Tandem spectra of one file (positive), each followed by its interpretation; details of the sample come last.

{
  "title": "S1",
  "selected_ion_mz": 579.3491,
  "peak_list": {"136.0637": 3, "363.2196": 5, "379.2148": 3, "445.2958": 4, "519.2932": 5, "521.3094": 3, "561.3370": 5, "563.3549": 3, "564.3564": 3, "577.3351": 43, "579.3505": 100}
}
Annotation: Tentative composition C30H52NaO9+. A better scan would help confirm this. RT 5.0 min.

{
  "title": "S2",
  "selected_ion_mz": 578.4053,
  "peak_list": {"91.0406": [1, "C3H7O3+"], "114.0928": [2, "C6H12NO+"], "124.1125": [2, "C8H14N+"], "126.1292": [2, "C8H16N+"], "145.1006": [2, "C11H13+"], "147.1172": [4, "C11H15+"], "161.1325": [4, "C12H17+"], "194.0825": [3, "C10H12NO3+"], "255.2109": [16, "C19H27+"], "256.2110": 3, "273.2242": [2, "C19H29O+"], "274.2197": [1, "C18H28NO+"], "435.2766": [3, "C25H39O6+"], "436.2817": [2, "C25H40O6+•"], "519.2770": 1, "560.3958": [6, "C33H54NO6+"], "561.3470": 2, "561.3957": 4, "562.4064": 2, "563.3565": 2, "576.3456": 2, "578.4059": [100, "C33H56NO7+ precursor"]}
}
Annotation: Tentatively CC1CCC2(NC1)OC1CC3C4CCC5CC(OC6OC(CO)C(O)C(O)C6O)CCC5(C)C4CCC3(C)C1C2C or a related isomer (C33H55NO7, [M+H]+). Likely class: Steroids and steroid derivatives. RT 4.6 min.
Ranked candidates for C33H55NO7 [M+H]+: CC1CCC2(NC1)OC1CC3C4CCC5CC(OC6OC(CO)C(O)C(O)C6O)CCC5(C)C4CCC3(C)C1C2C, p=0.69; not listed, p=0.31

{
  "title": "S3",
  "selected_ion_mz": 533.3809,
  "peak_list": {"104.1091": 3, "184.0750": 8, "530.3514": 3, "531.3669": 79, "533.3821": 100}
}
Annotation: Candidate ion formulas, none certain: C27H53N2O8+ (70% of fragment height). RT 6.1 min.

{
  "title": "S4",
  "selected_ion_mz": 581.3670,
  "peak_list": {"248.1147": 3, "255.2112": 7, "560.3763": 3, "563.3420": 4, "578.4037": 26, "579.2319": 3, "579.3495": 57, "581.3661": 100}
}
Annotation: Tentative composition C40H45N4+. A better scan would help confirm this. RT 4.6 min.

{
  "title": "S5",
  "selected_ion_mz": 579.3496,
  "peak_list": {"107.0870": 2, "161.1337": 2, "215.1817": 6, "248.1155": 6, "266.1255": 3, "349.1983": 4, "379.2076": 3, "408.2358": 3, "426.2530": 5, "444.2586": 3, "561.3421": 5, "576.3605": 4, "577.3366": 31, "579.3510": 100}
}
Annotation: Neutral losses: H2O to 561.3421. Small ions: 161.1337 C12H17+, 107.0870 C8H11+. RT 4.8 min.

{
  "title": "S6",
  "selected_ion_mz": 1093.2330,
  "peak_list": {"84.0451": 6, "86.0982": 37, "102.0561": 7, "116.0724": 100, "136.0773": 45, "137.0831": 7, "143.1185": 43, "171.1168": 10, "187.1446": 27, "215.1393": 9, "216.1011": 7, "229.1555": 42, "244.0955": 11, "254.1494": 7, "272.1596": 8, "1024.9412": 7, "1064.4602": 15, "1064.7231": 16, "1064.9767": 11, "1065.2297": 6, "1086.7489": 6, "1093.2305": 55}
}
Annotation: Small ions: 136.0773 C8H10NO+, 116.0724 C5H10NO2+, 102.0561 C4H8NO2+, 84.0451 C4H6NO+. Often a marker: 136.0773 (tyrosine immonium); isomers are possible. RT 5.3 min.

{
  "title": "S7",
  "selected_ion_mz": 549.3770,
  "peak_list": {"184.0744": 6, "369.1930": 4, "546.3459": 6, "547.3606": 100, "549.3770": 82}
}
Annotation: Candidate ion formulas, none certain: C30H54NaO7+ (72% of fragment height). RT 5.6 min.

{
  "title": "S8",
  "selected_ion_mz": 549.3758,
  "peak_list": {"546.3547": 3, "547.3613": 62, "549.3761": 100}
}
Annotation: Candidate ion formulas, none certain: C27H53N2O9+ (78% of fragment height). RT 5.4 min.

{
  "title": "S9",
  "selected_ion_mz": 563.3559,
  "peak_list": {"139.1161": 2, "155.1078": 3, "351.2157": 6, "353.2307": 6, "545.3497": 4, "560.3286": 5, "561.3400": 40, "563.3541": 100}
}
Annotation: Tentative composition C30H52NaO8+. A better scan would help confirm this. RT 5.4 min.

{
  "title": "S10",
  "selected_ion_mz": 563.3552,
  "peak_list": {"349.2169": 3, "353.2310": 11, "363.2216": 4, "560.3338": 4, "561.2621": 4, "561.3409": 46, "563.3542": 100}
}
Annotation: Tentative composition C30H52NaO8+. A better scan would help confirm this. RT 5.4 min.

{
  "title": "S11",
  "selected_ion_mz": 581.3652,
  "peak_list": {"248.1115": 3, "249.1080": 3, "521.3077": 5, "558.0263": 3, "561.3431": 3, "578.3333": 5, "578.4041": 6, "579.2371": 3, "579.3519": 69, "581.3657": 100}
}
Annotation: Tentative composition C40H45N4+. A better scan would help confirm this. RT 4.6 min.

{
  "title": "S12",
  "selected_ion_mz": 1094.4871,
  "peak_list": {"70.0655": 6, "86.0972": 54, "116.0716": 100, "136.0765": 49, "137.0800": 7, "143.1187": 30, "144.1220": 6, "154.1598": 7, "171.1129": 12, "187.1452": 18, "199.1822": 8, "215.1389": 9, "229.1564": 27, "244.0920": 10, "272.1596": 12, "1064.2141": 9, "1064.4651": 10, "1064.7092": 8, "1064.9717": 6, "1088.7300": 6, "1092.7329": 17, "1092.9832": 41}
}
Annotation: Small ions: 154.1598 C10H20N+, 116.0716 C5H10NO2+, 86.0972 C5H12N+, 70.0655 C4H8N+. Often a marker: 86.0972 (leucine or isoleucine immonium); isomers are possible. RT 5.4 min.

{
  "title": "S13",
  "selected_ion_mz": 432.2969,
  "peak_list": {"87.0455": [5, "C4H7O2+"], "128.0708": [42, "C6H10NO2+"], "129.0748": 5, "146.0818": [100, "C6H12NO3+"], "147.0856": 7, "228.1596": 4, "246.1710": [12, "C12H24NO4+"], "300.1817": 3, "318.1931": [18, "C15H28NO6+"], "432.2984": [22, "C22H42NO7+ precursor"]}
}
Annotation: Tentative composition C22H42NO7+. RT 4.7 min.

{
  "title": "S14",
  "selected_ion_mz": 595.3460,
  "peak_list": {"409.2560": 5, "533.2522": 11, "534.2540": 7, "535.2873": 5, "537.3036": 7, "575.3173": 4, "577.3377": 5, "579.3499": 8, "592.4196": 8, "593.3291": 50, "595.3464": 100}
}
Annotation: Neutral losses: H2O to 577.3377. Candidate ion formulas, none certain: C39H47O5+ (71% of fragment height); C30H52NaO10+ (71% of fragment height). RT 4.7 min.

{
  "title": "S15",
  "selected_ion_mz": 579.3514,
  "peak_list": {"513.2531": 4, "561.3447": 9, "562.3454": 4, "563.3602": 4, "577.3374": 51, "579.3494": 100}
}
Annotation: Tentative composition C30H52NaO9+. RT 5.1 min.

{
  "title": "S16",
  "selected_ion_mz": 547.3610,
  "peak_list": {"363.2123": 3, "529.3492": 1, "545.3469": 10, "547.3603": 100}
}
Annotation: Tentative composition C30H52NaO7+. RT 5.8 min.

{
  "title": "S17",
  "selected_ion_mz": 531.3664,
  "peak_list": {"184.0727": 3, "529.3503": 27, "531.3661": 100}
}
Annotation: Composition C30H52NaO6+; not identified further. RT 6.0 min.

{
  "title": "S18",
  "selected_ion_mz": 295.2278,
  "peak_list": {"79.0547": [25, "C6H7+"], "81.0348": [58, "C5H5O+"], "81.0711": [29, "C6H9+"], "83.0506": [13, "C5H7O+"], "91.0545": [18, "C7H7+"], "93.0716": 17, "95.0487": [30, "C6H7O+"], "95.0861": [25, "C7H11+"], "105.0702": [41, "C8H9+"], "107.0866": [18, "C8H11+"], "109.0660": [26, "C7H9O+"], "109.1020": [32, "C8H13+"], "119.0861": [17, "C9H11+"], "121.1039": 14, "133.1013": [33, "C10H13+"], "135.1195": 13, "147.1170": [33, "C11H15+"], "151.1128": [100, "C10H15O+"], "161.1351": 18, "165.1285": [58, "C11H17O+"], "249.2252": 12, "277.2151": 35}
}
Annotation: Likely the lipid FA 18:3;O (C18H30O3, [M+H]+). RT 7.3 min.

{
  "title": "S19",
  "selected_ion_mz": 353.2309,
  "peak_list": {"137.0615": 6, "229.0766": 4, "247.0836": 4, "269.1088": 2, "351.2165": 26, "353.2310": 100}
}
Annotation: Tentative composition C18H34NaO5+. A better scan would help confirm this. RT 5.4 min.

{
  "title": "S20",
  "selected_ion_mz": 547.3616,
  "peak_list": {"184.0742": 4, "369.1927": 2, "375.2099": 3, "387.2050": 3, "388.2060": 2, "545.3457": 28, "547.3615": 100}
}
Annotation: Tentative composition C30H52NaO7+. Another ion of the same compound would help confirm this. RT 5.5 min.

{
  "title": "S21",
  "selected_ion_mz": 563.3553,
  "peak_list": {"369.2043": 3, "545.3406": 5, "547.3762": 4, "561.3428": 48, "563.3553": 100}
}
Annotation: Tentative composition C30H52NaO8+. RT 5.6 min.

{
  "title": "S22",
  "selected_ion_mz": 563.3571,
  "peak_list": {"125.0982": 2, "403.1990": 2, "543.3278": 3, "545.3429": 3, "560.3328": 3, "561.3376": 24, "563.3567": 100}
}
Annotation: Tentative composition C30H52NaO8+. A better scan would help confirm this. RT 5.1 min.

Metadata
Source given for the study: food metagenome
Acquired on: maXis
Preparation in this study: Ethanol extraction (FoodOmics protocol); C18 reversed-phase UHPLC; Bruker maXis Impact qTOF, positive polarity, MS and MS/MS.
Material: tomato
Extract: ethanol
Method: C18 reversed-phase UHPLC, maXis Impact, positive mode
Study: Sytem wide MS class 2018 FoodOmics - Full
